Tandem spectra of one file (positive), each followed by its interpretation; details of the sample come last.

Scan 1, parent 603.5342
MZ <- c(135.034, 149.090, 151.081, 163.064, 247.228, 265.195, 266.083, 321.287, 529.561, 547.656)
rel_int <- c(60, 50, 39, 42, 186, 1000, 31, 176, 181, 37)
assignment <- c(NA, NA, NA, NA, "C14H31O3+", "C20H25+", NA, NA, NA, NA)
Best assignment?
Best ion formula, uncertain: C39H71O4+. It comes off at 21.5 min.

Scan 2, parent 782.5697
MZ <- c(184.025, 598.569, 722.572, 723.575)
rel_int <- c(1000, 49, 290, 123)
assignment <- c("C7H6NO5+", NA, NA, NA)
What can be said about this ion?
Likely the lipid PC 36:4 (C44H80NO8P, [M+H]+). It comes off at 19.4 min.

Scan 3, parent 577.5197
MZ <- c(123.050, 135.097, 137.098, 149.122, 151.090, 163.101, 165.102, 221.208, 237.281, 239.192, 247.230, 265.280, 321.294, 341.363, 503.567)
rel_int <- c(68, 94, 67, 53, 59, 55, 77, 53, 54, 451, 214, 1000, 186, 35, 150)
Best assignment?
Composition C37H69O4+; not identified further. A better scan would help confirm this. Some main peaks are unassigned, so the spectrum may be mixed. It comes off at 21.3 min.

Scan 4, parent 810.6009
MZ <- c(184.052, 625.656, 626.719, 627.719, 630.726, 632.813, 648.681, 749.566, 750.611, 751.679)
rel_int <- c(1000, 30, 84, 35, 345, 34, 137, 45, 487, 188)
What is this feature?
Likely the lipid PC 38:4 (C46H84NO8P, [M+H]+). It comes off at 21.4 min.

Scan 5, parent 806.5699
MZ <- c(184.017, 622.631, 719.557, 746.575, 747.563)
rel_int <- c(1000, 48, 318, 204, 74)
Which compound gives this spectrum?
Best ion formula, uncertain: C46H81NO8P+. A better scan would help confirm this. It comes off at 18.3 min.

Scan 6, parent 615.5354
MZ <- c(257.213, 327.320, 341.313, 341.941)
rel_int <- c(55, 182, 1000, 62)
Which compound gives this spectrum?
Best ion formula, uncertain: C40H71O4+. A better scan would help confirm this. Some main peaks are unassigned, so the spectrum may be mixed. It comes off at 18.0 min.

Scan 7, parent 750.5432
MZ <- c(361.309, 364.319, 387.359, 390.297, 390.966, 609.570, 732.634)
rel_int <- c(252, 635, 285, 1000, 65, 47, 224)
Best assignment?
Composition C43H77NO7P+; not identified further. A better scan would help confirm this. It comes off at 20.7 min.

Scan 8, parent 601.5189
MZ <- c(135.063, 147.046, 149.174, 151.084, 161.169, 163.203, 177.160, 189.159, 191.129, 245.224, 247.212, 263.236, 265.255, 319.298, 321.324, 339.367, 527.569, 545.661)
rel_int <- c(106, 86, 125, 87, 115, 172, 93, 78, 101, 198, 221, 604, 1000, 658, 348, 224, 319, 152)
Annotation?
Best ion formula, uncertain: C39H69O4+. It comes off at 20.1 min.

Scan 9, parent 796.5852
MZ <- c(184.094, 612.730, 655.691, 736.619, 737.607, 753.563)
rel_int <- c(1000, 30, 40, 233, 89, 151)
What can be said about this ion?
Best ion formula, uncertain: C45H83NO8P+. A better scan would help confirm this. It comes off at 20.3 min.

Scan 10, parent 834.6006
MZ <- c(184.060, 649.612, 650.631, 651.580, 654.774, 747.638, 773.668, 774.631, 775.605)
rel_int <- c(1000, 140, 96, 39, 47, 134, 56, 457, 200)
assignment <- c("C8H10NO4+", "C42H81O4+ loss of C6H4NO4P", NA, NA, NA, NA, NA, NA, NA)
Annotation?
A weak lead: PC 40:6, C48H84NO8P, [M+H]+. A better scan would help confirm this. It comes off at 20.2 min.

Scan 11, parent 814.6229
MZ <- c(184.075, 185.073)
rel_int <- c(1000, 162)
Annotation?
Best ion formula, uncertain: C46H87NO8P+. What was isolated is the M+2 isotope of that ion. It comes off at 22.2 min.

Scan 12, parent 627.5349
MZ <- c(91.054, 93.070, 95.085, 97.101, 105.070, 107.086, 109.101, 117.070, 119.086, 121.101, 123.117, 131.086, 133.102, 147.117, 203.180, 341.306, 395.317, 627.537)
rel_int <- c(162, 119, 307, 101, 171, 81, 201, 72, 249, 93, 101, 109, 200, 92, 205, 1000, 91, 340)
assignment <- c("C7H7+", "C7H9+", "C7H11+", "C7H13+", "C8H9+", "C8H11+", "C8H13+", "C9H9+", "C9H11+", "C9H13+", "C9H15+", "C10H11+", "C10H13+", "C11H15+", "C15H23+", "C21H41O3+", "C24H43O4+", "precursor")
Best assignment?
Best ion formula, uncertain: C41H71O4+. It comes off at 17.6 min.

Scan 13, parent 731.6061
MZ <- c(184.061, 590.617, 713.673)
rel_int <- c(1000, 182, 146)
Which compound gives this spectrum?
Composition C41H84N2O6P+; not identified further. It comes off at 20.9 min.

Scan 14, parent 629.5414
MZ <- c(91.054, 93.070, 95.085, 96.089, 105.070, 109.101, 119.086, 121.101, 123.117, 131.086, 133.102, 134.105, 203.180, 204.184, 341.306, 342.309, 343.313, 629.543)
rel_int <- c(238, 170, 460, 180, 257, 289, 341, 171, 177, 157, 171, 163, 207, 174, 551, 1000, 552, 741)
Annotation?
Best ion formula, uncertain: C41H71O4+. Likely class: Glycerolipids. What was isolated is the M+2 isotope of that ion. It comes off at 17.6 min.

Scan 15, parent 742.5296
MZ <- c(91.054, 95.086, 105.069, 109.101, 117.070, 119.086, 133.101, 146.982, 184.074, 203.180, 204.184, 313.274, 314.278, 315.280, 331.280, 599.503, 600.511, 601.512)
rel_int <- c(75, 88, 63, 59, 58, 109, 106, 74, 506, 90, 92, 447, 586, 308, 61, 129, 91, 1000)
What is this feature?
Best ion formula, uncertain: C41H75NO8P+. What was isolated is the M+2 isotope of that ion. It comes off at 19.6 min.

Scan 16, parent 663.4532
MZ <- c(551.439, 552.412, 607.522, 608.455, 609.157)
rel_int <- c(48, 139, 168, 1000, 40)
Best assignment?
Composition C42H64O4P+; not identified further. A better scan would help confirm this. Some main peaks are unassigned, so the spectrum may be mixed. It comes off at 21.5 min.

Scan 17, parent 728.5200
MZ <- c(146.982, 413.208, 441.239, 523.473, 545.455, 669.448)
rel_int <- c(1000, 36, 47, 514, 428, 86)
assignment <- c("C2H5NaO4P+", NA, "C21H39NaO6P+", "C33H63O4+", NA, "C35H67NaO8P+ loss of C3H9N")
What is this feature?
C38H76NNaO8P+; most likely C38H76NO8P as [M+Na]+. No structure assigned. Likely class: Glycerophospholipids. It comes off at 18.7 min.

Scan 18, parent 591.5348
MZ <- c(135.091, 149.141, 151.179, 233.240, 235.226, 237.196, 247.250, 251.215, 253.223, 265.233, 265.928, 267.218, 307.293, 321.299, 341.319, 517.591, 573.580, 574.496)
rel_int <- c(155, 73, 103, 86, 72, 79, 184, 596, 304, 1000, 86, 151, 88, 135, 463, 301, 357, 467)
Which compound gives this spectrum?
Best ion formula, uncertain: C38H71O4+. Some main peaks are unassigned, so the spectrum may be mixed. It comes off at 22.1 min.

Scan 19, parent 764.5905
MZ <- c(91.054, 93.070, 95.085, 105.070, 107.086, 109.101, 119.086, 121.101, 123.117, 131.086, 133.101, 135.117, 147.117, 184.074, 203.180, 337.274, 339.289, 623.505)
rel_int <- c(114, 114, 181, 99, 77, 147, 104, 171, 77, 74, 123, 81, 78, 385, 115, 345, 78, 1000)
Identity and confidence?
Low-mass fragments fit 147.117 C11H15+, 135.117 C10H15+, 133.101 C10H13+, 131.086 C10H11+, 123.117 C9H15+, 121.101 C9H13+, 119.086 C9H11+, 109.101 C8H13+, 107.086 C8H11+, 105.070 C8H9+, 95.085 C7H11+, 93.070 C7H9+, 91.054 C7H7+. No confident formula. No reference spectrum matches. It comes off at 18.7 min.

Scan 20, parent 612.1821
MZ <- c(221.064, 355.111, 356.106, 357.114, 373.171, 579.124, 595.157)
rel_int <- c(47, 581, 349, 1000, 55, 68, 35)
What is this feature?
Reads as siloxane background ion. A better scan would help confirm this. It comes off at 20.9 min.

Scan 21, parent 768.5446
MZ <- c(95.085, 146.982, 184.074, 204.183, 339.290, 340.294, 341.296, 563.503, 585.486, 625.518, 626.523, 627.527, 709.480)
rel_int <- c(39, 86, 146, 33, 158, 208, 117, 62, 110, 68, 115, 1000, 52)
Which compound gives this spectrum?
Best ion formula, uncertain: C43H77NO8P+. What was isolated is the M+2 isotope of that ion. It comes off at 19.8 min.

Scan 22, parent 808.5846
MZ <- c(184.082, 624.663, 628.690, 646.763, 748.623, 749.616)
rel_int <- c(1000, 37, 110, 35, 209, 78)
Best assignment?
Best ion formula, uncertain: C46H83NO8P+. A better scan would help confirm this. It comes off at 20.0 min.

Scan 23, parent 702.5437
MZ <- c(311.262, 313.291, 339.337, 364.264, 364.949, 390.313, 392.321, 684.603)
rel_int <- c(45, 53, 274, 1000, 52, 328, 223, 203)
assignment <- c(NA, "C23H37+", NA, "C25H34NO+", NA, "C21H45NO3P+", NA, NA)
What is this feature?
C39H77NO7P+; most likely C39H76NO7P as [M+H]+. No structure assigned. Likely class: Glycerophospholipids. It comes off at 22.2 min.

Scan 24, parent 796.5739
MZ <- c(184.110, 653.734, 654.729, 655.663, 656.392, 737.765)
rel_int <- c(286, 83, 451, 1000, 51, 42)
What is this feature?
Best ion formula, uncertain: C45H81NO8P+. What was isolated is the M+2 isotope of that ion. It comes off at 22.1 min.

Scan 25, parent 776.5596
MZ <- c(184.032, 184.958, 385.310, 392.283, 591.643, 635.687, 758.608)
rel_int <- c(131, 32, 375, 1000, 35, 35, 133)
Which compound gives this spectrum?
Composition C45H79NO7P+; not identified further. A better scan would help confirm this. It comes off at 22.0 min.

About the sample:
Species: Homo sapiens
Acquired on: LTQ Orbitrap Velos
Study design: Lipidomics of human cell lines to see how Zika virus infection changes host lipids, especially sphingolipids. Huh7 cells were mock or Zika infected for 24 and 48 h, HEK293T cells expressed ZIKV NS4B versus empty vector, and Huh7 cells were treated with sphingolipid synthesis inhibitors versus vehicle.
Time: 72 h
Method: positive ion mode lipidomics, LC-MS/MS
Dose: 5 uM
Strain: Huh7 cell line
Material: cultured cells (lipid extract)
Title: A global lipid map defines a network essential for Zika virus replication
